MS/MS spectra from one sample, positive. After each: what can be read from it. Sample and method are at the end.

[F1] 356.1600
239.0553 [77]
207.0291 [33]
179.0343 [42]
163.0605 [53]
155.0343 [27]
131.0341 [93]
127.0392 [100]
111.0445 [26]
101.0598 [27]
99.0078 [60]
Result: By mass alone: 163.0605 C6H11O5+, 155.0343 C7H7O4+, 131.0341 C5H7O4+, 127.0392 C6H7O3+, 111.0445 C6H7O2+, 101.0598 C5H9O2+, 99.0078 C4H3O3+. Commonly read as 163.0605 (hexose oxonium), though other structures fit. Retention 3.4 min.

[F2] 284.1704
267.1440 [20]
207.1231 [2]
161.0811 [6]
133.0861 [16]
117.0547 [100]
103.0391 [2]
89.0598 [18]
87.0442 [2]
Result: Tentatively COC(=O)COCCOCCOCCOCCO (C11H22O7, [M+NH4]+). Likely class: Carboxylic acids and derivatives. (p = 0.69). Retention 3.3 min.
Ranked candidates for C11H22O7 [M+NH4]+: COC(=O)COCCOCCOCCOCCO (0.69); other (0.31)
Fragment ions: 267.1440 C11H23O7+ (NH3 lost); 133.0861 C6H13O3+; 117.0547 C5H9O3+; 89.0598 C4H9O2+

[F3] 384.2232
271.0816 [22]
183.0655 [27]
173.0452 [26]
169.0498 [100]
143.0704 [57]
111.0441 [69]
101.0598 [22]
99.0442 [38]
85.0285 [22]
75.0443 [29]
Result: Best ion formula, uncertain: C16H34NO9+. (p = 0.53). Retention 3.3 min.
Fragment ions: 183.0655 C9H11O4+; 173.0452 C7H9O5+; 169.0498 C8H9O4+; 143.0704 C7H11O3+; 111.0441 C6H7O2+; 101.0598 C5H9O2+; 99.0442 C5H7O2+; 85.0285 C4H5O2+; 75.0443 C3H7O2+

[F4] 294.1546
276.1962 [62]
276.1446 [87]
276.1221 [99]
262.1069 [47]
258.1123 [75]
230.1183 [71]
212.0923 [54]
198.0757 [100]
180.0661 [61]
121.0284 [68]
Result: Neutral losses: H2O to 276.1446. Retention 3.4 min.

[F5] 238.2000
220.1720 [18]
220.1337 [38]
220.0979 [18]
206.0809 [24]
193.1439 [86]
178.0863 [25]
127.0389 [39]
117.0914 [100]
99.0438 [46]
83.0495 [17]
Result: Unknown. Retention 3.5 min.

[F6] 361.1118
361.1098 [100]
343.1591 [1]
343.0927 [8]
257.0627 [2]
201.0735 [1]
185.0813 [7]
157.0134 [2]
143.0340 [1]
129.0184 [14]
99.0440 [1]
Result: By mass alone: 157.0134 C6H5O5+, 143.0340 C6H7O4+, 129.0184 C5H5O4+, 99.0440 C5H7O2+. Retention 3.4 min.

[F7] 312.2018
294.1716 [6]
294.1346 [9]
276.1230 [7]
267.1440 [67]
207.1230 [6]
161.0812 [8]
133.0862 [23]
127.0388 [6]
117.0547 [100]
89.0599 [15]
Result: Ion C13H30NO7+, likely [M+NH4]+ of C13H26O7; structure open. (p = 0.89). Retention 3.3 min.
Ranked candidates for C13H26O7 [M+NH4]+: CCOCCOCCOCCOCCOCC(=O)OC (0.08); CCOC(=O)CCOCCOCCOCCOCCO (0.07); other (0.85)
Fragment ions: 267.1440 C11H23O7+ (C2H7N lost); 207.1230 C9H19O5+; 161.0812 C7H13O4+; 133.0862 C6H13O3+; 127.0388 C6H7O3+; 117.0547 C5H9O3+; 89.0599 C4H9O2+

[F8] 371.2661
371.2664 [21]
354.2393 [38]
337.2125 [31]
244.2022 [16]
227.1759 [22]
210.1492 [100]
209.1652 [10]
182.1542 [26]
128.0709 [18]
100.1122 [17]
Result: [M+H]+ of C18H34N4O4, probably N'-[6-[(6-amino-6-oxohexanoyl)amino]hexyl]hexanediamide, NC(=O)CCCCC(=O)NCCCCCCNC(=O)CCCCC(N)=O. (p = 0.76). Retention 3.3 min.
Ranked candidates for C18H34N4O4 [M+H]+: N'-[6-[(6-amino-6-oxohexanoyl)amino]hexyl]hexanediamide, NC(=O)CCCCC(=O)NCCCCCCNC(=O)CCCCC(N)=O (0.76); other (0.24)
Fragment ions: 371.2664 precursor; 354.2393 C18H32N3O4+ (NH3 lost); 244.2022 C12H26N3O2+ (piece *NCCCCCCNC(=O)CCCCC(N)=O); 227.1759 C12H23N2O2+ (piece *CCCCCCNC(=O)CCCCC(N)=O); 210.1492 C12H20NO2+; 209.1652 C12H21N2O+; 182.1542 C11H20NO+; 128.0709 C6H10NO2+ (piece *C(=O)CCCCC(N)=O); 100.1122 C6H14N+

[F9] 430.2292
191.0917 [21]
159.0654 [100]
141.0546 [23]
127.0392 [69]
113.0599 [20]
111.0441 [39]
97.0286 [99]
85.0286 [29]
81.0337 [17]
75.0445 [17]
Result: Best ion formula, uncertain: C17H36NO11+. (p = 0.83). Retention 3.3 min.
Fragment ions: 191.0917 C8H15O5+; 159.0654 C7H11O4+; 141.0546 C7H9O3+; 127.0392 C6H7O3+; 113.0599 C6H9O2+; 111.0441 C6H7O2+; 97.0286 C5H5O2+; 85.0286 C4H5O2+; 81.0337 C5H5O+; 75.0445 C3H7O2+

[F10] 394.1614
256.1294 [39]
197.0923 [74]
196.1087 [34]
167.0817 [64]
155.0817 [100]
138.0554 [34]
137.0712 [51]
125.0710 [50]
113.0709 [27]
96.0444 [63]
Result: Best ion formula, uncertain: C18H24N3O7+. (p = 0.60). Retention 3.3 min.
Fragment ions: 256.1294 C11H18N3O4+; 197.0923 C9H13N2O3+; 196.1087 C9H14N3O2+; 167.0817 C8H11N2O2+; 155.0817 C7H11N2O2+; 138.0554 C7H8NO2+; 137.0712 C7H9N2O+; 125.0710 C6H9N2O+; 113.0709 C5H9N2O+; 96.0444 C5H6NO+

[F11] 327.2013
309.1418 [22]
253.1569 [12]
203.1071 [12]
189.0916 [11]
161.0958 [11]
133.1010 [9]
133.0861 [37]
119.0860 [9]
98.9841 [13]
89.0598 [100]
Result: Tentatively heptaethylene glycol, OCCOCCOCCOCCOCCOCCOCCO (C14H30O8, [M+H]+). (p = 0.62). Retention 3.3 min.
Ranked candidates for C14H30O8 [M+H]+: heptaethylene glycol, OCCOCCOCCOCCOCCOCCOCCO (0.62); other (0.38)
Fragment ions: 161.0958 C11H13O+; 133.1010 C10H13+; 133.0861 C6H13O3+; 119.0860 C9H11+; 89.0598 C4H9O2+

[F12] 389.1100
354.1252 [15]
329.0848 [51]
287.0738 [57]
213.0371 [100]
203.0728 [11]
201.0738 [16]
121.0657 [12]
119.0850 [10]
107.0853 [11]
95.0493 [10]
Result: By mass alone: 107.0853 C8H11+, 95.0493 C6H7O+. Retention 3.4 min.

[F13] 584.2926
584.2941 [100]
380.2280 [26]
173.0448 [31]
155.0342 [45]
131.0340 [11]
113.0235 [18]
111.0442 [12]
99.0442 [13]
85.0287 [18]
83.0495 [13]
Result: Best ion formula, uncertain: C25H46NO14+. (p = 0.79). Retention 3.4 min.
Fragment ions: 584.2941 precursor; 380.2280 C17H34NO8+; 173.0448 C7H9O5+; 155.0342 C7H7O4+; 131.0340 C5H7O4+; 113.0235 C5H5O3+; 111.0442 C6H7O2+; 99.0442 C5H7O2+; 85.0287 C4H5O2+; 83.0495 C5H7O+

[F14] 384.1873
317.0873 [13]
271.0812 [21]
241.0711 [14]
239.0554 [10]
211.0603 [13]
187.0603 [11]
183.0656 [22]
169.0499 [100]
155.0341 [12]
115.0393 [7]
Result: By mass alone: 169.0499 C8H9O4+, 155.0341 C7H7O4+, 115.0393 C5H7O3+. Retention 3.4 min.

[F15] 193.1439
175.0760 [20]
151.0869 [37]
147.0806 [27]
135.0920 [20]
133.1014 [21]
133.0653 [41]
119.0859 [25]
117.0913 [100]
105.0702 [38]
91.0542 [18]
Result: Ion C9H21O4+, likely [M+H]+ of C9H20O4; structure open. Retention 3.5 min.

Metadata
Source given for the study: environmental samples
Acquired on: Q Exactive
Preparation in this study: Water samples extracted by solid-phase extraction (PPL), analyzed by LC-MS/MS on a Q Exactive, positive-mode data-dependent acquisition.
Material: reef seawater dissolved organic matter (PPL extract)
Extract: solid-phase extraction (PPL)
Setting: coral reef, Moorea
Study: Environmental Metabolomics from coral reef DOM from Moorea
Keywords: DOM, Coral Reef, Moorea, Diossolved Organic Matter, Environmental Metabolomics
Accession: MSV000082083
